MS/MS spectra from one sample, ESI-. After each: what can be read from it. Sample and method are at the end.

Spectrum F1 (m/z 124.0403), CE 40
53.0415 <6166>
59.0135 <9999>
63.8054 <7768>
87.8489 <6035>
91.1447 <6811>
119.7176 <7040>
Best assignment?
Ion formula C6H6NO2-; adduct and structure open. This scan alone may not settle the call. Much of the strong signal is not assigned to this ion. RT = 158 s

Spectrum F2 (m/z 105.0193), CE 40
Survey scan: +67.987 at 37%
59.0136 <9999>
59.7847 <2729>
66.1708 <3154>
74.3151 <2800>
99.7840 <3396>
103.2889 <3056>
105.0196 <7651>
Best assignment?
Ion formula C3H5O4-; adduct and structure open. This scan alone may not settle the call. RT = 176 s

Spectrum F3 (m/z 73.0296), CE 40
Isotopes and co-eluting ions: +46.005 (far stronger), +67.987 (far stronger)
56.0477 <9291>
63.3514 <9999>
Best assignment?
Ion formula C3H5O2-; adduct and structure open. May be an in-source fragment. Much of the strong signal is not assigned to this ion. RT = 163 s

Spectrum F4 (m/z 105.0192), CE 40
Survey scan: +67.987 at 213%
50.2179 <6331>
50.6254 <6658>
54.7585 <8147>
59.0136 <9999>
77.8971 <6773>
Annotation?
Ion formula C3H5O4-; adduct and structure open. This scan alone may not settle the call. Much of the strong signal is not assigned to this ion. RT = 154 s

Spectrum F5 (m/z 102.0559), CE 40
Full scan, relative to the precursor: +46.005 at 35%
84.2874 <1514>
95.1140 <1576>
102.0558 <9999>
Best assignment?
Ion formula C4H8NO2-; adduct and structure open. This scan alone may not settle the call. RT = 144 s

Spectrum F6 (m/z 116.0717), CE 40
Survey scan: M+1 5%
59.0137 <9999> C2H3O2- (loss of C3H7N)
72.0092 <263>
74.0250 <224>
What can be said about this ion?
Ion formula C5H10NO2-; adduct and structure open. Confidence 1.00. RT = 156 s

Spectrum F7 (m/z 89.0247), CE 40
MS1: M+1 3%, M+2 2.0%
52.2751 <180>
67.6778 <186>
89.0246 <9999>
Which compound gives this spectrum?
Ion formula probably C3H5O3-. This scan alone may not settle the call. RT = 172 s

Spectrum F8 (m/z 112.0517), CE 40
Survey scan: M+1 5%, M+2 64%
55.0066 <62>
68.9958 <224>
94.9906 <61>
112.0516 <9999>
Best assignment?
Ion formula probably C4H6N3O-. RT = 150 s

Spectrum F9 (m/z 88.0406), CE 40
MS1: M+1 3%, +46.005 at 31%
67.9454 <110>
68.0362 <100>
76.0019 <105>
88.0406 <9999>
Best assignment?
Ion formula probably C3H6NO2-. May be an in-source fragment. RT = 184 s

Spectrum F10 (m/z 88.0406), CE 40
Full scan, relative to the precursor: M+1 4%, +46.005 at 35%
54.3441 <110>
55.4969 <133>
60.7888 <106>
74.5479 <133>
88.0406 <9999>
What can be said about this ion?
Ion formula probably C3H6NO2-. May be an in-source fragment. RT = 172 s

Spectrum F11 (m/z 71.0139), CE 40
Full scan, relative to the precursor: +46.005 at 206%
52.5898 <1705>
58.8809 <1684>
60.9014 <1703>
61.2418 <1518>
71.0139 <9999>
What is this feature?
Ion formula probably C3H3O2-. Another ion of the same compound would help confirm this. RT = 165 s

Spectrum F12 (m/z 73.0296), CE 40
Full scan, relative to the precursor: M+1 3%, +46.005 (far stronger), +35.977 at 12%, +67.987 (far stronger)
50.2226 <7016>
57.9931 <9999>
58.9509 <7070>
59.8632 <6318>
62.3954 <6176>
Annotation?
Ion formula C3H5O2-; adduct and structure open. May be an in-source fragment. Much of the strong signal is not assigned to this ion. RT = 152 s

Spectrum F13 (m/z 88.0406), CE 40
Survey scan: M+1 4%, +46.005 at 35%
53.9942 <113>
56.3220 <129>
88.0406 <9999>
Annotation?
Ion formula probably C3H6NO2-. May be an in-source fragment. RT = 149 s

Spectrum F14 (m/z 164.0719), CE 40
72.0090 <1478> C2H2NO2- (loss of C7H8)
80.9654 <3139>
121.0294 <3950> C7H5O2- (loss of C2H5N)
147.0449 <8969> C9H7O2- (loss of NH3)
149.0093 <9999>
164.0718 <5112> C9H10NO2- precursor
Best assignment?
Ion formula C9H10NO2-; adduct and structure open. Confidence 0.96. RT = 169 s

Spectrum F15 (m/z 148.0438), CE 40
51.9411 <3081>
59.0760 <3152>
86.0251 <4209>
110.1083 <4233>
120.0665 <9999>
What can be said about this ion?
Ion formula C5H10NO2S-; adduct and structure open. This scan alone may not settle the call. Much of the strong signal is not assigned to this ion. The spectrum may be mixed. RT = 157 s

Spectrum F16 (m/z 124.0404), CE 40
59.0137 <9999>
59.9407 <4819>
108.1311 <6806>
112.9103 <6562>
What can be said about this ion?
C6H6NO2-; most likely C6H7NO2 as [M-H]-. No structure assigned. Much of the strong signal is not assigned to this ion. RT = 169 s

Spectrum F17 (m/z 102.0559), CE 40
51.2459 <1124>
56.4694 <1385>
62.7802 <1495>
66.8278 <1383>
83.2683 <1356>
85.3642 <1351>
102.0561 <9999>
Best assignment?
Ion formula C4H8NO2-; adduct and structure open. This scan alone may not settle the call. The spectrum may be mixed. RT = 167 s

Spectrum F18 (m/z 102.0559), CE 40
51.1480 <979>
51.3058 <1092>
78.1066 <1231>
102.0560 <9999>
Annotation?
Ion formula probably C4H8NO2-. This scan alone may not settle the call. The spectrum may be mixed. RT = 156 s

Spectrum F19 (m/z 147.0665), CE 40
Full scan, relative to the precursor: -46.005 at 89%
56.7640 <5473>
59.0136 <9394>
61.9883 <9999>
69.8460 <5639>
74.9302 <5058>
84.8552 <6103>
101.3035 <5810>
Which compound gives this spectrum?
Ion formula probably C6H11O4-. Much of the strong signal is not assigned to this ion. RT = 182 s

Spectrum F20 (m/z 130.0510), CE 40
81.8929 <2877>
88.0406 <9999> C3H6NO2- (loss of C2H2O)
130.0508 <4702> C5H8NO3- precursor
Which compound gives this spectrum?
C5H8NO3-; most likely C5H9NO3 as [M-H]-. No structure assigned. Confidence 0.75. The spectrum may be mixed. RT = 167 s.
Chance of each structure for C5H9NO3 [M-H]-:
  N-acetylalanine, CC(=O)NC(C)C(=O)O, p=0.22
  N-Acetyl-beta-alanine, CC(=O)NCCC(=O)O, p=0.06
  something else, p=0.72

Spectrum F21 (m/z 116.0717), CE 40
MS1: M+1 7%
59.0137 <9999> C2H3O2- (loss of C3H7N)
72.0090 <134>
74.0248 <259>
Identity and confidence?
Ion formula C5H10NO2-; adduct and structure open. Confidence 1.00. RT = 144 s

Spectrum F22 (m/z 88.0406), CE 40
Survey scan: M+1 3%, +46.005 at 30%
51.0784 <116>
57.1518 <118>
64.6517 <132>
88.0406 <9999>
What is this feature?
Ion formula probably C3H6NO2-. May be an in-source fragment. RT = 161 s

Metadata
Organism or sample type: Homo sapiens
Acquired on: Thermo Q Exactive Plus Orbitrap
Study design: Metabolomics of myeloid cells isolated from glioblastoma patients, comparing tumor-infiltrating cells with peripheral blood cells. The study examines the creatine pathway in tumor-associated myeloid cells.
Clinical group: glioblastoma
Material: tumor-infiltrating myeloid cells
Sample metadata: treatment: Tumor; chromatography: HILIC; Water''s Xbridge amide (100 x 3mm, 3.5 um)
Title: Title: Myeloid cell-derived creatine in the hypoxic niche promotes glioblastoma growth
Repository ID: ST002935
